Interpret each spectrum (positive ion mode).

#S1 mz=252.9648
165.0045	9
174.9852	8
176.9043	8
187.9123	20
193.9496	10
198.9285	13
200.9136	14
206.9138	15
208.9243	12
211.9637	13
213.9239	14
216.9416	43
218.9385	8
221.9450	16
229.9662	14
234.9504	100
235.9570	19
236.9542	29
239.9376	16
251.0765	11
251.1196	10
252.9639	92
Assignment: Reads as inorganic or metal-containing ion. This scan alone may not settle the call. Estimated probability 0.66. Retention 309 s.

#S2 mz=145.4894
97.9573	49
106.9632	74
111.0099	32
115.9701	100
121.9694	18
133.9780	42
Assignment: Reads as inorganic or metal-containing ion. This scan alone may not settle the call. Estimated probability 0.64. Retention 316 s.

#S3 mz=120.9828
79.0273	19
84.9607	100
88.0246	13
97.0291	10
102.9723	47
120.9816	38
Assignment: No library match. No confident formula. Losses from the precursor: H2O to 102.9723, 2 H2O to 84.9607. Retention 324 s.

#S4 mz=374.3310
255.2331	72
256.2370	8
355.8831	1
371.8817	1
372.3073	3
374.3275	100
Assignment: Best ion formula, uncertain: C21H44NO4+. This scan alone may not settle the call. Estimated probability 0.83. Retention 331 s.
Annotated peaks: m/z 374.3275 C21H44NO4+ (precursor); m/z 255.2331 C16H31O2+ (C5H13NO2 lost)

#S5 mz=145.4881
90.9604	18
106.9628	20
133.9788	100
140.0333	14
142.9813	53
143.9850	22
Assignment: Reads as inorganic or metal-containing ion. Estimated probability 0.80. Retention 331 s.

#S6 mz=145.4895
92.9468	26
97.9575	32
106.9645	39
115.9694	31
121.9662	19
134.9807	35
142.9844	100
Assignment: Reads as inorganic or metal-containing ion. This scan alone may not settle the call. Estimated probability 0.77. Retention 334 s.

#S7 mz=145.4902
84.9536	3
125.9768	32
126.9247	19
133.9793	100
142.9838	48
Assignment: Reads as inorganic or metal-containing ion. This scan alone may not settle the call. Estimated probability 0.60. Retention 337 s.

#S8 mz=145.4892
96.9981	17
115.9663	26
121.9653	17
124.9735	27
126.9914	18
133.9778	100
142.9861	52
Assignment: Reads as inorganic or metal-containing ion. Estimated probability 0.80. Retention 341 s.

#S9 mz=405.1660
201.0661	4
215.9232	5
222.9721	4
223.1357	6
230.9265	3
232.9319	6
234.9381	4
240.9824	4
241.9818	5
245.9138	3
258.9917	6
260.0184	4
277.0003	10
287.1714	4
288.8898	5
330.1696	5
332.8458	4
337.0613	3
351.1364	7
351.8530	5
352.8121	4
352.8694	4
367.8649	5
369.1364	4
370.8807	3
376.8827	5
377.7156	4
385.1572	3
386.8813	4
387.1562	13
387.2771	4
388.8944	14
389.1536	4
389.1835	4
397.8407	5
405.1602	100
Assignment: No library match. No confident formula. Losses from the precursor: H2O to 387.1562, HF to 385.1572, 3 H2O to 351.1364. Retention 348 s.

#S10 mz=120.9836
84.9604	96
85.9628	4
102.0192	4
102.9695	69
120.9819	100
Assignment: Reads as inorganic or metal-containing ion. This scan alone may not settle the call. Estimated probability 0.70. Retention 350 s.

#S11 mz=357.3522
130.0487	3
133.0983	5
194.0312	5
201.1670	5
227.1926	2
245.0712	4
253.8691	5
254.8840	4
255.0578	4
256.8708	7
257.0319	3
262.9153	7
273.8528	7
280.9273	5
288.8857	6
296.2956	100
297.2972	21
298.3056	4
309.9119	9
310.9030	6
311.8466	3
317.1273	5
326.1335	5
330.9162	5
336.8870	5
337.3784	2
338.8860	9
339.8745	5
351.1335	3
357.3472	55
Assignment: Ion C21H45N2O2+, likely [M+H]+ of C21H44N2O2; structure open. This scan alone may not settle the call. Estimated probability 0.72. Retention 351 s.
Annotated peaks: m/z 357.3472 C21H45N2O2+ (precursor); m/z 296.2956 C19H38NO+ (C2H7NO lost); m/z 133.0983 C5H13N2O2+
Candidates for C21H44N2O2 [M+H]+, with the chance of each: 3-(hexadecanoylamino)-N,N-dimethylpropan-1-amine oxide, CCCCCCCCCCCCCCCC(=O)NCCC[N+](C)(C)[O-] 35%; something else 65%

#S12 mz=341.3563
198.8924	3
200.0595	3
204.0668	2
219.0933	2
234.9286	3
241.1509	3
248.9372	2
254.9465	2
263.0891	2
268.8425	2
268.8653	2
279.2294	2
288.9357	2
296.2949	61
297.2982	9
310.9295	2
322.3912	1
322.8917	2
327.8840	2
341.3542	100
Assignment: Ion C21H45N2O+, likely [M+H]+ of C21H44N2O; structure open. This scan alone may not settle the call. Estimated probability 0.75. Retention 358 s.
Annotated peaks: m/z 341.3542 C21H45N2O+ (precursor); m/z 296.2949 C19H38NO+ (C2H7N lost)
Candidates for C21H44N2O [M+H]+, with the chance of each: N-[3-(dimethylamino)propyl]hexadecanamide, CCCCCCCCCCCCCCCC(=O)NCCCN(C)C 32%; N-[2-(dimethylamino)ethyl]heptadecanamide, CCCCCCCCCCCCCCCCC(=O)NCCN(C)C 4%; something else 64%

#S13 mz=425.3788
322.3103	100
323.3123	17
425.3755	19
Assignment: Tentatively CCCCCCCCC=CCCCCCCCC(=O)NCCC[N+](C)(C)CC(=O)[O-] or a related isomer (C25H48N2O3, [M+H]+). This scan alone may not settle the call. Estimated probability 0.63. Retention 359 s.
Annotated peaks: m/z 425.3755 C25H49N2O3+ (precursor); m/z 322.3103 C21H40NO+ (C4H9NO2 lost)
Candidates for C25H48N2O3 [M+H]+, with the chance of each: CCCCCCCCC=CCCCCCCCC(=O)NCCC[N+](C)(C)CC(=O)[O-] 63%; something else 37%

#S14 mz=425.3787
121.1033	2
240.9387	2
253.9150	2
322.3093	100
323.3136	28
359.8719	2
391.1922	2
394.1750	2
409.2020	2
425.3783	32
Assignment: Tentatively CCCCCCCCC=CCCCCCCCC(=O)NCCC[N+](C)(C)CC(=O)[O-] or a related isomer (C25H48N2O3, [M+H]+). This scan alone may not settle the call. Estimated probability 0.54. Retention 362 s.
Annotated peaks: m/z 425.3783 C25H49N2O3+ (precursor); m/z 322.3093 C21H40NO+ (C4H9NO2 lost)
Candidates for C25H48N2O3 [M+H]+, with the chance of each: CCCCCCCCC=CCCCCCCCC(=O)NCCC[N+](C)(C)CC(=O)[O-] 54%; something else 46%

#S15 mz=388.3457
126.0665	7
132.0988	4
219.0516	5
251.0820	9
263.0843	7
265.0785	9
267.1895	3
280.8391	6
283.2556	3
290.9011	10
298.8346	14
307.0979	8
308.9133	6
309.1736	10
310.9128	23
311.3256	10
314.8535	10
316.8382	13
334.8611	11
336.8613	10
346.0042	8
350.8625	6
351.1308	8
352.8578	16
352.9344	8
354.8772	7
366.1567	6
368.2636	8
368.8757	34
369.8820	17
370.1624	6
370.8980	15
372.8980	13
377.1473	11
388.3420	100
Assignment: Best ion formula, uncertain: C22H46NO4+. This scan alone may not settle the call. Much of the strong signal is not assigned to this ion. Retention 364 s.

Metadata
Organism or sample type: Homo sapiens
Instrument: maXis
Method: C18 reverse phase, ESI positive, maXis
Extract: ethanol-water 1:1
Clinical group: healthy
Material: facial skin swab
Project: Shiseido skin samples
MassIVE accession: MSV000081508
